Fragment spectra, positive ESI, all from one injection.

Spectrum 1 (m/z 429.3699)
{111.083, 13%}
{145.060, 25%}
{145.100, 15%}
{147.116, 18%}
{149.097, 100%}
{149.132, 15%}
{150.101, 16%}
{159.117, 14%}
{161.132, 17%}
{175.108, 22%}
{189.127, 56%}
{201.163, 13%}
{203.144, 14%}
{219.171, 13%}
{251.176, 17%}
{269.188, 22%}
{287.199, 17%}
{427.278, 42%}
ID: Best ion formula, uncertain: C29H49O2+. This scan alone may not settle the call. (p = 0.78). It comes off at 520 s.
Annotated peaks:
  201.163: C15H21+
  189.127: C13H17O+
  161.132: C12H17+
  159.117: C12H15+
  149.132: C11H17+
  149.097: C10H13O+
  147.116: C11H15+
  145.100: C11H13+

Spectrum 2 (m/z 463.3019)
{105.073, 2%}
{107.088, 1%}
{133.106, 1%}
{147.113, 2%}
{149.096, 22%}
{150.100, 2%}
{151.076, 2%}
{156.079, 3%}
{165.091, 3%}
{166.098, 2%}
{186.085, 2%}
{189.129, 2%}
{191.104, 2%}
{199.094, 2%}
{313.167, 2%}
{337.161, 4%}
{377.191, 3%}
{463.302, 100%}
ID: Low-mass fragments fit 149.096 C10H13O+, 147.113 C6H15N2O2+. No formula scored well. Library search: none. It comes off at 568 s.

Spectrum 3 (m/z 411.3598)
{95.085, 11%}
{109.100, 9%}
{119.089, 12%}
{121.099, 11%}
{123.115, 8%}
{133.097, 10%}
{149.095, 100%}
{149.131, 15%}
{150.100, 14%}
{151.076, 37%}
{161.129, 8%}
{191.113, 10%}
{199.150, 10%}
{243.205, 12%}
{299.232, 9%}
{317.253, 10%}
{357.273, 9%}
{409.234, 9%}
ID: Best ion formula, uncertain: C29H47O+. This scan alone may not settle the call. It comes off at 559 s.

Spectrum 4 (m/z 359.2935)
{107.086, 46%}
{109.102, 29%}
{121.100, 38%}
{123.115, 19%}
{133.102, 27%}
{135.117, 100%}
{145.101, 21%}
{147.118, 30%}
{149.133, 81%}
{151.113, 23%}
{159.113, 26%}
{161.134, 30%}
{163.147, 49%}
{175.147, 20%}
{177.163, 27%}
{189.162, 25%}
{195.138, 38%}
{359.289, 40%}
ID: Low-mass fragments fit 159.113 C7H15N2O2+, 149.133 C11H17+, 145.101 C11H13+, 135.117 C10H15+, 133.102 C10H13+. No formula scored well. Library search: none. It comes off at 566 s.

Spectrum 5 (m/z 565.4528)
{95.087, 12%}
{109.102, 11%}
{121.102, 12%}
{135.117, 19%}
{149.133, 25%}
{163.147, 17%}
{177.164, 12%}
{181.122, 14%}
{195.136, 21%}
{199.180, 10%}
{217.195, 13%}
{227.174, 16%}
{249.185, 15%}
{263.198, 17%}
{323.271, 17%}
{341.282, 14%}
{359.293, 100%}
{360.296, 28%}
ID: Low-mass fragments fit 135.117 C10H15+, 109.102 C8H13+. No formula scored well. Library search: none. It comes off at 552 s.

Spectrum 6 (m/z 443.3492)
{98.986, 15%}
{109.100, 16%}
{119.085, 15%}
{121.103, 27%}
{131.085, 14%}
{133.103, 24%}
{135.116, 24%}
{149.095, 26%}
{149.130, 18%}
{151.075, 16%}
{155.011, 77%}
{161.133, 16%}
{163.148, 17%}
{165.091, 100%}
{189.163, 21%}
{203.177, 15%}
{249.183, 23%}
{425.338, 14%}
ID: Ion formula C29H47O3+; adduct and structure open. This scan alone may not settle the call. It comes off at 501 s.

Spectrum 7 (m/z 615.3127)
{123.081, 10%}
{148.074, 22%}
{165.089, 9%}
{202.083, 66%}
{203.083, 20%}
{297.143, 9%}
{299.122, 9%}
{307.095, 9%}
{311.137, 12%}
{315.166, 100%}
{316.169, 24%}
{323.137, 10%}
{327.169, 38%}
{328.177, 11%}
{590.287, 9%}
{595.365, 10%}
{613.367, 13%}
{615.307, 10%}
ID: C33H44N4NaO6+; most likely C33H44N4O6 as [M+Na]+. No structure assigned. Another ion of the same compound would help confirm this. (p = 0.80). It comes off at 511 s.
Annotated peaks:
  328.177: C20H23N3Na+
  323.137: C17H20N2NaO3+
  311.137: C16H20N2NaO3+
  299.122: C11H20N2NaO6+
  297.143: C12H22N2NaO5+
  202.083: C10H13NNaO2+
  165.089: C8H14NaO2+
  123.081: C8H11O+

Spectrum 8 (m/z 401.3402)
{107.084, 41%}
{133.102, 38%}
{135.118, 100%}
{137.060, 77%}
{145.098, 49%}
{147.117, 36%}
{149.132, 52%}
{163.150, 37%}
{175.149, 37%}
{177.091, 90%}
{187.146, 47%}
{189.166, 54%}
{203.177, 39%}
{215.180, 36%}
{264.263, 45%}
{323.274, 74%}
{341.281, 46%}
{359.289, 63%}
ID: Best ion formula, uncertain: C27H45O2+. It comes off at 540 s.

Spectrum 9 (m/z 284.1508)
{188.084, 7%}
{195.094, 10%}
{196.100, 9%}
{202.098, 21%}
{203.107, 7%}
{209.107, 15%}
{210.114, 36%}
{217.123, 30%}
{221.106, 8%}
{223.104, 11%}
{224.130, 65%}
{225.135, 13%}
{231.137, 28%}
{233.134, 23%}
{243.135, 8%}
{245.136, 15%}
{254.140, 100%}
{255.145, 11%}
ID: Precursor loses CH2O to 254.140, C2H4O2 to 224.130. No formula scored well. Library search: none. It comes off at 541 s.

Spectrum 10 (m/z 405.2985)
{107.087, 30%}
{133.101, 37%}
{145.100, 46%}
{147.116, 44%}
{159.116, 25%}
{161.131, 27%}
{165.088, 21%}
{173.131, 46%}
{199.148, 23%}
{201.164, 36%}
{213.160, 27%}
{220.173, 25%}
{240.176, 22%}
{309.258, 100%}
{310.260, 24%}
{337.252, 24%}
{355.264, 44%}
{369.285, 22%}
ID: Ion formula C25H41O4+; adduct and structure open. It comes off at 520 s.

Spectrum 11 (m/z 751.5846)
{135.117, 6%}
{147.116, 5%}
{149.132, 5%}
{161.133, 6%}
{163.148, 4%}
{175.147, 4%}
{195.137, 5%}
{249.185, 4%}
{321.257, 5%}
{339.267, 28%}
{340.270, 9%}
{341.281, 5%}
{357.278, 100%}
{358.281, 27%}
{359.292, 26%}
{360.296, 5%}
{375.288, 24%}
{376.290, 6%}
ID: Tentatively CC(CCC(=O)O)C1CCC2C3CCC4CC(OC(=O)CCC(C)C5CCC6C7CCC8CC(O)CCC8(C)C7CC(O)C56C)CCC4(C)C3CCC12C or a related isomer (C48H78O6, [M+H]+). Class: Steroids and steroid derivatives. (p = 0.51). It comes off at 558 s.
Annotated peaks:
  375.288: C24H39O3+
  357.278: C24H37O2+
  339.267: C24H35O+
  321.257: C24H33+
  249.185: C16H25O2+
  161.133: C12H17+
  149.132: C11H17+
  147.116: C11H15+
  135.117: C10H15+
Candidates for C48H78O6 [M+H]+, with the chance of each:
  CC(CCC(=O)O)C1CCC2C3CCC4CC(OC(=O)CCC(C)C5CCC6C7CC(O)C8CC(O)CCC8(C)C7CCC56C)CCC4(C)C3CCC12C (0.12)
  CC(CCC(=O)OC1CCC2(C)C(CCC3C2CC(O)C2(C)C(C(C)CCC(=O)O)CCC32)C1)C1CCC2C3CCC4CC(O)CCC4(C)C3CCC12C (0.09)
  CC(CCC(=O)O)C1CCC2C3CCC4CC(OC(=O)CCC(C)C5CCC6C7CCC8CC(O)CCC8(C)C7CC(O)C56C)CCC4(C)C3CCC12C (0.08)
  CC(CCC(=O)OC1CCC2(C)C(C1)CC(O)C1C2CCC2(C)C(C(C)CCC(=O)O)CCC12)C1CCC2C3CCC4CC(O)CCC4(C)C3CCC12C (in silico) (0.06)
  CC(CCC(=O)O)C1CCC2C3CCC4CC(OC(=O)CCC(C)C5CCC6C7C(O)CC8CC(O)CCC8(C)C7CCC56C)CCC4(C)C3CCC12C (0.05)
  not listed (0.60)

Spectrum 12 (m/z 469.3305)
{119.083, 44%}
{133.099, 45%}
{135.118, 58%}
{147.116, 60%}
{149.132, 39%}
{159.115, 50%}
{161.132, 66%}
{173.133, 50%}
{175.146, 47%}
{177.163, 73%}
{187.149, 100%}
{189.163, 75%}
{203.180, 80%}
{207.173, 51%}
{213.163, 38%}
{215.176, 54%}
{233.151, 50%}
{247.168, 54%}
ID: Ion formula C30H45O4+; adduct and structure open. It comes off at 528 s.

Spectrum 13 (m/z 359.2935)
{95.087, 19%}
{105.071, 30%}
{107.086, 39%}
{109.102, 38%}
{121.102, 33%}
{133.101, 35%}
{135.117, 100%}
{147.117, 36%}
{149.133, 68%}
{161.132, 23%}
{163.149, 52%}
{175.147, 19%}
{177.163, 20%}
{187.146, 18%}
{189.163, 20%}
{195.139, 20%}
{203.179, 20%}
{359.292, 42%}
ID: Tentatively Lithocholic acid, CC(CCC(=O)O)C1CCC2C3CCC4CC(O)CCC4(C)C3CCC12C or a related isomer (C24H40O3, [M+H-H2O]+). (p = 0.54). It comes off at 534 s.
Annotated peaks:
  359.292: C24H39O2+ (precursor)
  203.179: C15H23+
  189.163: C14H21+
  177.163: C13H21+
  175.147: C13H19+
  163.149: C12H19+
  161.132: C12H17+
  149.133: C11H17+
  147.117: C11H15+
  135.117: C10H15+
  133.101: C10H13+
  121.102: C9H13+
  107.086: C8H11+
Candidates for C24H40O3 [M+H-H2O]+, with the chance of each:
  Lithocholic acid, CC(CCC(=O)O)C1CCC2C3CCC4CC(O)CCC4(C)C3CCC12C (0.47)
  CC(CCC(=O)O)C1CCC2C3CCC4CCCC(O)C4(C)C3CCC12C (0.04)
  CC(CCC1CCC2C3CCC4CC(O)CCC4(C)C3CCC12C)C(=O)O (0.03)
  not listed (0.46)

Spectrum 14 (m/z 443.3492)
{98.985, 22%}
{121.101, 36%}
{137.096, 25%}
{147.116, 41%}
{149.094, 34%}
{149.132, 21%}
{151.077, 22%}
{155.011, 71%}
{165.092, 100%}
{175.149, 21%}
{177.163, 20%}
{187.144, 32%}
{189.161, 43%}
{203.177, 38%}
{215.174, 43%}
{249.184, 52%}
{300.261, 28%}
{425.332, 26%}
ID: Ion formula C29H47O3+; adduct and structure open. This scan alone may not settle the call. Some main peaks are unassigned, so the spectrum may be mixed. It comes off at 502 s.

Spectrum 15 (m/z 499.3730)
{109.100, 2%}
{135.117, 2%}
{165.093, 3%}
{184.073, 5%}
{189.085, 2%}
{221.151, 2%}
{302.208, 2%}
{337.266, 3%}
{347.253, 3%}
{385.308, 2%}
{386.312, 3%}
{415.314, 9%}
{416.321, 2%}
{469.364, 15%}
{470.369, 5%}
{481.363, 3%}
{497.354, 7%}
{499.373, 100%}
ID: Precursor loses H2O to 481.363, CH2O to 469.364. Low-mass fragments fit 135.117 C10H15+. No formula scored well. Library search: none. It comes off at 525 s.

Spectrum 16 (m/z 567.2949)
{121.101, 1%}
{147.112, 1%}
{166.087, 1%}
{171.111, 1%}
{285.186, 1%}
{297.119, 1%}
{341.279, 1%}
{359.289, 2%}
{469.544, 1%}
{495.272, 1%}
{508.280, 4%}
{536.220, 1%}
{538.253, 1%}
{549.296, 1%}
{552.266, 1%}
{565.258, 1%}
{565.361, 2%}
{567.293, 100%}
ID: Low-mass fragments fit 166.087 C9H12NO2+, 147.112 C6H15N2O2+, 121.101 C9H13+. No formula scored well. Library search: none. It comes off at 539 s.

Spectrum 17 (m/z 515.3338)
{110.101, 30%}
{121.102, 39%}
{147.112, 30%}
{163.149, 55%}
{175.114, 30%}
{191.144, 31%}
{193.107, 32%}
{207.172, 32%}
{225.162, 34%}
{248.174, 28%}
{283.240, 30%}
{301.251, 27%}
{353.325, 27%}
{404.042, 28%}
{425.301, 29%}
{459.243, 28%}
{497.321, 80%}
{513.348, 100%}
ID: Best ion formula, uncertain: C29H48NaO6+. This scan alone may not settle the call. It comes off at 524 s.

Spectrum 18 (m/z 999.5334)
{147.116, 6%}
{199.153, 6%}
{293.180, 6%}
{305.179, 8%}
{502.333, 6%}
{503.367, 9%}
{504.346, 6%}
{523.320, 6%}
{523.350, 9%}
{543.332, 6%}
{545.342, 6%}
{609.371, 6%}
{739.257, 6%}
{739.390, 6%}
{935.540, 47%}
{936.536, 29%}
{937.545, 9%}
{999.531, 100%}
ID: Best ion formula, uncertain: C51H76N8NaO9S+. It comes off at 509 s.

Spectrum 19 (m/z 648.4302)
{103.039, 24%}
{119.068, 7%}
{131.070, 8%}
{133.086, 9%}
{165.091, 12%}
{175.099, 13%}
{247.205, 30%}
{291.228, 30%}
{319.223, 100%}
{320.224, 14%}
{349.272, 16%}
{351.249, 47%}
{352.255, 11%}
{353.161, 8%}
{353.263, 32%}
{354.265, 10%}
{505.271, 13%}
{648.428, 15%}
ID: Low-mass fragments fit 133.086 C6H13O3+, 131.070 C6H11O3+, 103.039 C4H7O3+. No formula scored well. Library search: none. It comes off at 568 s.

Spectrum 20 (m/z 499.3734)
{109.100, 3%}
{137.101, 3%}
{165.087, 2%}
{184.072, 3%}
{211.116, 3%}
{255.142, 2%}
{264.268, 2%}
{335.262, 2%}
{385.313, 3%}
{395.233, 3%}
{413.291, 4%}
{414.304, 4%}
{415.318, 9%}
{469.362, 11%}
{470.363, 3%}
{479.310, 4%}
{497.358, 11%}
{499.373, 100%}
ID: Low-mass fragments fit 109.100 C8H13+. No formula scored well. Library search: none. It comes off at 526 s.

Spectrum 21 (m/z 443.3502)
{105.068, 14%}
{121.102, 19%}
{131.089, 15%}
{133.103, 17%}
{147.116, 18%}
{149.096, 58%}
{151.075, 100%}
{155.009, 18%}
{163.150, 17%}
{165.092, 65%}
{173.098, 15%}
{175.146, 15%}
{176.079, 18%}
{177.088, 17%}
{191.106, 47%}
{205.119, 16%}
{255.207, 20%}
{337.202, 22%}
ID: Ion formula C29H47O3+; adduct and structure open. It comes off at 546 s.

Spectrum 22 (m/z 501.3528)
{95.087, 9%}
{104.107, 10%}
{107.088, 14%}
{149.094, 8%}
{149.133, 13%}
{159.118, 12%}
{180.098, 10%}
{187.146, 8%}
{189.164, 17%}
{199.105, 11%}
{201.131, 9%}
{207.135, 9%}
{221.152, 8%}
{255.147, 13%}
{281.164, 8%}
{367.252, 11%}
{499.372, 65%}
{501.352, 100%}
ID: Low-mass fragments fit 149.133 C11H17+, 104.107 C5H14NO+. Possible markers: 104.107 (choline). No formula scored well. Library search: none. It comes off at 507 s.

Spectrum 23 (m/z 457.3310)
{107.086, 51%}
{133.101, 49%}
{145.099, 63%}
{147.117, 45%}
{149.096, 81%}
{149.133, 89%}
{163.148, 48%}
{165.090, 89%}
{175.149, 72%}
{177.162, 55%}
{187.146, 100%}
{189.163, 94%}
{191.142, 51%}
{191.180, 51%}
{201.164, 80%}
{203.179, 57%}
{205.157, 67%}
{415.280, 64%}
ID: Best ion formula, uncertain: C29H45O4+. It comes off at 501 s.

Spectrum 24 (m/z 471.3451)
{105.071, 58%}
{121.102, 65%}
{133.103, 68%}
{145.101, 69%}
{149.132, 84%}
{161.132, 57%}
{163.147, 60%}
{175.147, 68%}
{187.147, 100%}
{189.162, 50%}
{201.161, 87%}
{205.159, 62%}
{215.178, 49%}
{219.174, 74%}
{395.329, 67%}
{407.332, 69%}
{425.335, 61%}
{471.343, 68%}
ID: Low-mass fragments fit 163.147 C12H19+, 161.132 C12H17+, 145.101 C11H13+, 121.102 C9H13+. No formula scored well. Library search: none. It comes off at 523 s.

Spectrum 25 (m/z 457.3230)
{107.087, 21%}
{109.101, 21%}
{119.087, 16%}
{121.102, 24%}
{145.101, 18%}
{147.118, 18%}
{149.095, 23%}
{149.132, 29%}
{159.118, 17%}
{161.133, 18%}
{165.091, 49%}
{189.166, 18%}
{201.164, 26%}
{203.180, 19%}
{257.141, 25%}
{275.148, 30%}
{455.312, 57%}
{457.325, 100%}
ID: Low-mass fragments fit 165.091 C10H13O2+, 149.132 C11H17+, 145.101 C11H13+, 109.101 C8H13+. No formula scored well. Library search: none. It comes off at 555 s.

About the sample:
Organism: Homo sapiens
Acquired on: maXis
Material: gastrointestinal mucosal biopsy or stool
Method: aqueous extract, maXis
Study: Human dataset
